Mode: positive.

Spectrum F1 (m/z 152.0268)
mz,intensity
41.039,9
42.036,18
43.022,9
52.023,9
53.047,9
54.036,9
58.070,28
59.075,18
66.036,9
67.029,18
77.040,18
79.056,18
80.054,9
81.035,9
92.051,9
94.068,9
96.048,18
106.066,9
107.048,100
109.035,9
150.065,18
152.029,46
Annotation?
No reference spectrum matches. Ranked ion formulas (unconfirmed): C6H6N3S+ (score 0.31, explains 31%). Fragments with one fitting formula: 67.029 C3H3N2+. Retention time: 100 s.

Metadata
Organism or sample type: Haliotis discus hannai
Mass spectrometer: ABI Sciex 5600 TripleTOF
Study design: Juvenile Pacific abalone were acclimated at 10 °C or 30 °C for 62 days, then exposed to acute 31 °C heat stress. Hepatopancreas metabolomes were compared before and after heat exposure to study metabolic adaptation to heat.
Sample metadata: acclimation: 30 °C for 62 days; method: positive ion mode, HILIC; treatment: 31 °C acute heat for 3 hours; material: hepatopancreas; heat exposure: group H exposure to 31°C for 3hours
Dataset: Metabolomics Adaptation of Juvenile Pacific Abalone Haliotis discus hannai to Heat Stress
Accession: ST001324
